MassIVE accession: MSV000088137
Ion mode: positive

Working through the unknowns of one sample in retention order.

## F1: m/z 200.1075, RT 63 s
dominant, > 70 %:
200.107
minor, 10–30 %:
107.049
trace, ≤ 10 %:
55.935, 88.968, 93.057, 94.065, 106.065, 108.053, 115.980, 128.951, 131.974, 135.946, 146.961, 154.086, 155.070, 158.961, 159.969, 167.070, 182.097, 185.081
C13H14NO+; most likely C13H13NO as [M+H]+. No structure assigned. This scan alone may not settle the call.
Fragment ions: 200.107 = precursor; 182.097 = C13H12N+ (H2O lost); 107.049 = C7H7O+ (C6H7N lost); 106.065 = C7H8N+ (C6H6O lost); 94.065 = C6H8N+; 93.057 = C6H7N+•

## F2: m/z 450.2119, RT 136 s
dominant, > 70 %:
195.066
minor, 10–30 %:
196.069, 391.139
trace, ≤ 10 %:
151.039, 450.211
C23H32NO8+; most likely C23H32NO8 as [M]+. No structure assigned. Class: Benzene and substituted derivatives.
Structure candidates for C23H32NO8 [M]+, most likely first: COc1cc(C(O)C(CO)Oc2ccc(C(=O)OCC[N+](C)(C)C)cc2OC)ccc1O (in silico): 20%; none of these: 80%
Fragment ions: 450.211 = precursor; 391.139 = C20H23O8+ (C3H9N lost); 195.066 = C10H11O4+; 151.039 = C8H7O3+

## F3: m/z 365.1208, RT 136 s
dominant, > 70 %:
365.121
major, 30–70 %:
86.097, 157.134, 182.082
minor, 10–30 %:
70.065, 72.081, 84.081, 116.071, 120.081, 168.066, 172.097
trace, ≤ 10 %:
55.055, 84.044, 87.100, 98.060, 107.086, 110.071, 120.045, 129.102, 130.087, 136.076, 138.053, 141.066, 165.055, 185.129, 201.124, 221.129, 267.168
Formula candidates: C14H17N6O6+ (100% of fragment height). Fragments with one fitting formula: 172.097 C8H14NO3+, 168.066 C8H10NO3+, 157.134 C8H17N2O+, 141.066 C6H9N2O2+, 136.076 C8H10NO+, 130.087 C6H12NO2+, 129.102 C6H13N2O+, 120.081 C8H10N+, 116.071 C5H10NO2+, 110.071 C5H8N3+, 107.086 C8H11+, 98.060 C5H8NO+, 86.097 C5H12N+, 84.081 C5H10N+, 84.044 C4H6NO+, 72.081 C4H10N+, 70.065 C4H8N+, 55.055 C4H7+.

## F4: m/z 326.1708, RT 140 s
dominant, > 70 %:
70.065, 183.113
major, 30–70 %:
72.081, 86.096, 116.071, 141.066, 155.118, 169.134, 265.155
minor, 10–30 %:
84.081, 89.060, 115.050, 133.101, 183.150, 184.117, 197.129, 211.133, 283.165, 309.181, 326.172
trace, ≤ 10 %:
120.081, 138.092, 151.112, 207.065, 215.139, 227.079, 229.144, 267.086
Best ion formula, uncertain: C15H24N3O5+.
Fragment ions: 326.172 = precursor; 283.165 = C14H23N2O4+ (HNCO lost); 265.155 = C14H21N2O3+ (CH3NO2 lost); 229.144 = C12H21O4+ (C3H3N3O lost); 215.139 = C10H19N2O3+; 211.133 = C12H19O3+; 207.065 = C11H11O4+; 197.129 = C10H17N2O2+; 183.150 = C10H19N2O+; 183.113 = C9H15N2O2+; 169.134 = C9H17N2O+; 155.118 = C8H15N2O+; 151.112 = C10H15O+; 141.066 = C6H9N2O2+; 138.092 = C8H12NO+; 133.101 = C10H13+; 120.081 = C8H10N+; 116.071 = C5H10NO2+; 115.050 = C4H7N2O2+; 89.060 = C4H9O2+; 86.096 = C5H12N+; 84.081 = C5H10N+; 72.081 = C4H10N+; 70.065 = C4H8N+

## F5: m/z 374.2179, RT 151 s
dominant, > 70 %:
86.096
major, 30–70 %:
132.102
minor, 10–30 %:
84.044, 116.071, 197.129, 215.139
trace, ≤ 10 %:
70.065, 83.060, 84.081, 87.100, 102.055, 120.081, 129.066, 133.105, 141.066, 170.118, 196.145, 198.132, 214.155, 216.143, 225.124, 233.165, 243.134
Fragments with one fitting formula: 141.066 C6H9N2O2+, 132.102 C6H14NO2+, 129.066 C5H9N2O2+, 120.081 C8H10N+, 116.071 C5H10NO2+, 102.055 C4H8NO2+, 86.096 C5H12N+, 84.044 C4H6NO+.

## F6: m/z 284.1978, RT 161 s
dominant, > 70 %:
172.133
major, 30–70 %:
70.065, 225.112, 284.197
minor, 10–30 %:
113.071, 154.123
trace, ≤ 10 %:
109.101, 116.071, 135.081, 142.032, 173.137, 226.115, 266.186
Best ion formula, uncertain: C14H26N3O3+.
Fragment ions: 284.197 = precursor; 172.133 = C9H18NO2+; 154.123 = C9H16NO+; 135.081 = C9H11O+; 116.071 = C5H10NO2+; 113.071 = C5H9N2O+; 70.065 = C4H8N+

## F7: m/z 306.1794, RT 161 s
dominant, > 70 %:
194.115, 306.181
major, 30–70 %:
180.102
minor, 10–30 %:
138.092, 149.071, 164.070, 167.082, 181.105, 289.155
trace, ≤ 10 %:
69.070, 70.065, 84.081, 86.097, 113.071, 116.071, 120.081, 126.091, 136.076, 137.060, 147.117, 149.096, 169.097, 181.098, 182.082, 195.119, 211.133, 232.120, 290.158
Fragments with one fitting formula: 167.082 C8H11N2O2+, 147.117 C11H15+, 138.092 C8H12NO+, 136.076 C8H10NO+, 126.091 C7H12NO+, 120.081 C8H10N+, 116.071 C5H10NO2+, 113.071 C5H9N2O+, 86.097 C5H12N+, 84.081 C5H10N+, 70.065 C4H8N+, 69.070 C5H9+.

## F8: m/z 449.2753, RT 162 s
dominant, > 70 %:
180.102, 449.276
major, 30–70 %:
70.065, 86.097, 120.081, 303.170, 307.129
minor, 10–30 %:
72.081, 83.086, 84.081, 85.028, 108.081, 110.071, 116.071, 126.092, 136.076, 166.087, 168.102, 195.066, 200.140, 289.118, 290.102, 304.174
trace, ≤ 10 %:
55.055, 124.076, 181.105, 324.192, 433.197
Best ion formula, uncertain: C23H37N4O5+.
Structure candidates for C23H36N4O5 [M+H]+, most likely first: COC(=O)C(Cc1ccccc1)NC(=O)C(NC(=O)CNC(=O)C(N)CC(C)C)C(C)C: 10%; none of these: 90%
Fragment ions: 449.276 = precursor; 324.192 = C16H26N3O4+; 307.129 = C15H19N2O5+; 303.170 = C17H23N2O3+; 290.102 = C15H16NO5+; 289.118 = C15H17N2O4+; 200.140 = C9H18N3O2+; 180.102 = C10H14NO2+; 168.102 = C9H14NO2+; 166.087 = C9H12NO2+; 136.076 = C8H10NO+; 126.092 = C7H12NO+; 124.076 = C7H10NO+; 120.081 = C8H10N+; 116.071 = C5H10NO2+; 110.071 = C5H8N3+; 108.081 = C7H10N+; 86.097 = C5H12N+; 85.028 = C4H5O2+; 84.081 = C5H10N+; 83.086 = C6H11+; 72.081 = C4H10N+; 70.065 = C4H8N+; 55.055 = C4H7+

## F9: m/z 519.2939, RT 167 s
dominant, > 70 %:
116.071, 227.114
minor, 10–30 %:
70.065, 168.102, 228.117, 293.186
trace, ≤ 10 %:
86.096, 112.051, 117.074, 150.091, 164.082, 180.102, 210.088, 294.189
Fragments with one fitting formula: 116.071 C5H10NO2+, 112.051 C4H6N3O+, 86.096 C5H12N+, 70.065 C4H8N+.

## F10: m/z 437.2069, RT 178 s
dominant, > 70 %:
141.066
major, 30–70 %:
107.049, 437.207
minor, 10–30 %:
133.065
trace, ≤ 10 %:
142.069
Formula candidates: C25H29N2O5+ (92% of fragment height). If right, neutral C25H28N2O5, [M+H]+. If C25H29N2O5+: peaks explained: 141.066 C6H9N2O2+, 133.065 C9H9O+, 107.049 C7H7O+.

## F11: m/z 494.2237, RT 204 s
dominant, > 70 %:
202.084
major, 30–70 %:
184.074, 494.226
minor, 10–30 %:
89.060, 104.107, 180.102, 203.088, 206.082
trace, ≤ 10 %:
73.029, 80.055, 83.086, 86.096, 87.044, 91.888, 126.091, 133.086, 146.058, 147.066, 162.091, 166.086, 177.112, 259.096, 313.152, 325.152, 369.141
Fragments with one fitting formula: 133.086 C6H13O3+, 104.107 C5H14NO+, 89.060 C4H9O2+, 86.096 C5H12N+, 73.029 C3H5O2+.

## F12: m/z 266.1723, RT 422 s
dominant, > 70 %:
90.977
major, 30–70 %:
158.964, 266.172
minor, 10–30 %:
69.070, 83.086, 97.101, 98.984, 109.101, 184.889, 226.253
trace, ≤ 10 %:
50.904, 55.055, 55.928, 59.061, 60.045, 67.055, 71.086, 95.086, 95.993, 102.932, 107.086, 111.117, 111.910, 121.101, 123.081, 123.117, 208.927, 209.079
The ion is C13H25NNaO3+. This ion alone may not settle the call. Much of the strong signal is not assigned to this ion.

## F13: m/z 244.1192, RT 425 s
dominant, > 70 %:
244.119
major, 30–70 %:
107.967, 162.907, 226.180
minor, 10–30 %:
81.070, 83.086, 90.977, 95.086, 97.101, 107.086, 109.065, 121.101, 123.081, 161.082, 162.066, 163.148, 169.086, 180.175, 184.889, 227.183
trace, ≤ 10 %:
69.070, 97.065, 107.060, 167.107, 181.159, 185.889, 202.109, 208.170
Precursor loses C2H2O to 202.109. Fragments with one fitting formula: 161.082 C8H9N4+, 123.081 C8H11O+, 121.101 C9H13+, 109.065 C7H9O+, 107.086 C8H11+, 107.060 C6H7N2+, 97.101 C7H13+, 97.065 C6H9O+, 95.086 C7H11+, 83.086 C6H11+, 81.070 C6H9+, 69.070 C5H9+.
